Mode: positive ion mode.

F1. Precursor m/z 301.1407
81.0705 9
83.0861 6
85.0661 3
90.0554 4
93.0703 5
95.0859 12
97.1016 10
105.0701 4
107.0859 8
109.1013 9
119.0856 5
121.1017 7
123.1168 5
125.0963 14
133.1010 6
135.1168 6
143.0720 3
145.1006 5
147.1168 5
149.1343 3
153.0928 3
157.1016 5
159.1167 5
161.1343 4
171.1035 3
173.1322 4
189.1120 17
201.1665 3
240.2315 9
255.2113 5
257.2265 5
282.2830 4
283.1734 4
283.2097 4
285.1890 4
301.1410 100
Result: Ion C16H22NaO4+, likely [M+Na]+ of C16H22O4; structure open. Elutes at 5.4 min.
Annotated peaks: 301.1410 C16H22NaO4+ precursor; 189.1120 C9H17O4+ (C7H5Na lost); 173.1322 C13H17+ (C3H5NaO4 lost); 159.1167 C12H15+ (C4H7NaO4 lost); 157.1016 C12H13+ (C4H9NaO4 lost); 147.1168 C11H15+ (C5H7NaO4 lost); 145.1006 C11H13+ (C5H9NaO4 lost); 135.1168 C10H15+ (C6H7NaO4 lost); 123.1168 C9H15+ (C7H7NaO4 lost); 119.0856 C9H11+ (C7H11NaO4 lost); 109.1013 C8H13+ (C8H9NaO4 lost); 107.0859 C8H11+ (C8H11NaO4 lost); 105.0701 C8H9+ (C8H13NaO4 lost); 97.1016 C7H13+; 95.0859 C7H11+; 93.0703 C7H9+; 83.0861 C6H11+; 81.0705 C6H9+

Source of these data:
Organism listed for the study: Bike
Mass spectrometer: Q Exactive
Preparation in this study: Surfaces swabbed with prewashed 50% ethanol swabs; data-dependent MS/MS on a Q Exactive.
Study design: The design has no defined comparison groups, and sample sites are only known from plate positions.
Run details: extract: 50% ethanol swab; material: swab of bike, helmet or lock surface; setting: bike and helmet surfaces
Project: Wide MS Course Human Habitat Group 1
